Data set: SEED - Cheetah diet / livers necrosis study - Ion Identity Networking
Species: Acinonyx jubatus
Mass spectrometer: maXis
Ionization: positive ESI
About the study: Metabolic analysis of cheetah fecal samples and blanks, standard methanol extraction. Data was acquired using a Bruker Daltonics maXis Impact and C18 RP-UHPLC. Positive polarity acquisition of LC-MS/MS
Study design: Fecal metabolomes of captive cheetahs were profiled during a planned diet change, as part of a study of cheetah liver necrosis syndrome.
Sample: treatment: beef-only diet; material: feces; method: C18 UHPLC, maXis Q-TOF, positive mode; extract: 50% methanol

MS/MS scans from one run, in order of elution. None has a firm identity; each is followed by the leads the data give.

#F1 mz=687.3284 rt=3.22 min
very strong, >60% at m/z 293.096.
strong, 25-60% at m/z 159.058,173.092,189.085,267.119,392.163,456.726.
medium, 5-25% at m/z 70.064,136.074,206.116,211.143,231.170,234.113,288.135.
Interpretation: No formula scored well. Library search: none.

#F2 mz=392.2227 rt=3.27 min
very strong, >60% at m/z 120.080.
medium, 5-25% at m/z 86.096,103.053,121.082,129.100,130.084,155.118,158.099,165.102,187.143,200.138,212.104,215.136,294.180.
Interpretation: Small ions: 165.102 C9H13N2O+, 155.118 C8H15N2O+, 120.080 C8H10N+, 103.053 C8H7+, 86.096 C5H12N+. No formula scored well. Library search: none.

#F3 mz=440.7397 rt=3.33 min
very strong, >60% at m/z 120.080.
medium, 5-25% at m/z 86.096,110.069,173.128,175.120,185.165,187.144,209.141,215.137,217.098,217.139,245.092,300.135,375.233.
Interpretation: Small ions: 120.080 C8H10N+, 86.096 C5H12N+. No formula scored well. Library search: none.

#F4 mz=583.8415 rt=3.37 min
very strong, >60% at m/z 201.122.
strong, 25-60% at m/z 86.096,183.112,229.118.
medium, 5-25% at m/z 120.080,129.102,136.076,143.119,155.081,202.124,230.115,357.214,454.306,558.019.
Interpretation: Small ions: 155.081 C7H11N2O2+, 129.102 C6H13N2O+, 120.080 C8H10N+, 86.096 C5H12N+. No formula scored well. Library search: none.

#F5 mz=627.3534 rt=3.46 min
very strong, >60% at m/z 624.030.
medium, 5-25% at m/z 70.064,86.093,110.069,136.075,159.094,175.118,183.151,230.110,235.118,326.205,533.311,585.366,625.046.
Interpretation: Small ions: 136.075 C8H10NO+. No formula scored well. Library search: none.

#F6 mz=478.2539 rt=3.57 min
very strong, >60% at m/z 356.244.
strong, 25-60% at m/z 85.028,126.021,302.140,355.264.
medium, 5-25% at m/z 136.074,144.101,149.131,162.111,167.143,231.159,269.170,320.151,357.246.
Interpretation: Small ions: 167.143 C11H19O+, 149.131 C11H17+, 144.101 C7H14NO2+, 85.028 C4H5O2+. No formula scored well. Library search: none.

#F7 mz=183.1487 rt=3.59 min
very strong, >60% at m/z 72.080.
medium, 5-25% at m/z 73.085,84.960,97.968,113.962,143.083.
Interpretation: Tentative composition C10H19N2O+. Estimated probability 0.84.

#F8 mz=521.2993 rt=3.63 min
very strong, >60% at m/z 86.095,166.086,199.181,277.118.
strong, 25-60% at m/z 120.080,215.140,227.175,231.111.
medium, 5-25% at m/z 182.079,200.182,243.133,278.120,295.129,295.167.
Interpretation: Assigned ions: 277.118 C14H17N2O4+, 166.086 C9H12NO2+, 86.095 C5H12N+. Likely formula C26H40N4O7 ([M+H]+, ion C26H41N4O7+). Estimated probability 0.97.
Candidates for C26H40N4O7 [M+H]+, with the chance of each: CCC(C)C(N)C(=O)NC(C(=O)NC(CCC(=O)O)C(=O)NC(Cc1ccccc1)C(=O)O)C(C)CC (in silico), p=0.11 | CCC(C)C(N)C(=O)NC(CC(C)C)C(=O)NC(CCC(=O)O)C(=O)NC(Cc1ccccc1)C(=O)O (in silico), p=0.04 | CCC(C)C(NC(=O)C(N)CC(C)C)C(=O)NC(CCC(=O)O)C(=O)NC(Cc1ccccc1)C(=O)O (in silico), p=0.04 | something else, p=0.81

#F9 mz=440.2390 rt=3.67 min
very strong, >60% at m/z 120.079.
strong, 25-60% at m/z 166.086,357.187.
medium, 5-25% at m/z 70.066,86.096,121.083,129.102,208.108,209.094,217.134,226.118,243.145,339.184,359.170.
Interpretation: Small ions: 129.102 C6H13N2O+, 86.096 C5H12N+, 70.066 C4H8N+. No formula scored well. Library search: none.

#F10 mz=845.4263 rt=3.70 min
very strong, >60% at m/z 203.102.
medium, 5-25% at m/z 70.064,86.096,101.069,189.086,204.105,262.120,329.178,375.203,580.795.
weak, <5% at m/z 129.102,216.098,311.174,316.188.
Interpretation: Small ions: 86.096 C5H12N+, 70.064 C4H8N+. No formula scored well. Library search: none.

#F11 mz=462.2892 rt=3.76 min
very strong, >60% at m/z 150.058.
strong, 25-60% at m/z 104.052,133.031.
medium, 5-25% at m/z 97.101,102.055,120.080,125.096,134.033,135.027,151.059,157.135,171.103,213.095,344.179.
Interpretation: Tentative composition C23H44NO6S+. Estimated probability 0.52.

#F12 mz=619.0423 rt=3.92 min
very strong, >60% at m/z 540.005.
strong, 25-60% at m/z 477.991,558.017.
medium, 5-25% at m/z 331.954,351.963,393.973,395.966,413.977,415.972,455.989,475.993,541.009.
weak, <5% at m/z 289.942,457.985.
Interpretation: Likely inorganic or metal-containing ion. Estimated probability 0.80.

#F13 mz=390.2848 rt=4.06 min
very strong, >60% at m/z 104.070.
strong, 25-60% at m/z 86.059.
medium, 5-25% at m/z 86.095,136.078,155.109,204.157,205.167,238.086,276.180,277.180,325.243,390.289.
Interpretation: Small ions: 104.070 C4H10NO2+, 86.095 C5H12N+, 86.059 C4H8NO+. Candidate ion formulas, none certain: C20H40NO6+ (score 0.55, explains 58%). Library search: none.

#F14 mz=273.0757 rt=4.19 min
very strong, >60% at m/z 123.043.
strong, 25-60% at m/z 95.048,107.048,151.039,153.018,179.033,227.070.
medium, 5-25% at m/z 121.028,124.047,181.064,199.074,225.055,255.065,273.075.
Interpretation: Neutral losses: H2O to 255.065, CH2O2 to 227.070. [M+H]+ of C15H12O5; best candidate, uncertain: BIDD:ER0071, O=C1c2c(O)cc(O)cc2OCC1c1ccc(O)cc1. Class: Isoflavonoids. Estimated probability 0.52.
Candidates for C15H12O5 [M+H]+, with the chance of each: BIDD:ER0071, O=C1c2c(O)cc(O)cc2OCC1c1ccc(O)cc1, p=0.52 | 6-Hydroxydihydrodaidzein, O=C1c2cc(O)c(O)cc2OCC1c1ccc(O)cc1, p=0.18 | 8-Hydroxydihydrodaidzein, O=C1c2ccc(O)c(O)c2OCC1c1ccc(O)cc1, p=0.05 | 7,8-dihydroxy-3-(4-hydroxyphenyl)-3,4-dihydrochromen-2-one, O=C1Oc2c(ccc(O)c2O)CC1c1ccc(O)cc1, p=0.04 | something else, p=0.21

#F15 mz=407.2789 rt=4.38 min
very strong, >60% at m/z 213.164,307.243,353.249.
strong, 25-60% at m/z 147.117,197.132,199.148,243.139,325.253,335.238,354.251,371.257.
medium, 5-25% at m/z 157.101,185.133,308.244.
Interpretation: Neutral losses: 2 H2O to 371.257. Ion formula C24H39O5+; adduct and structure open. Another ion of the same compound would help confirm this.
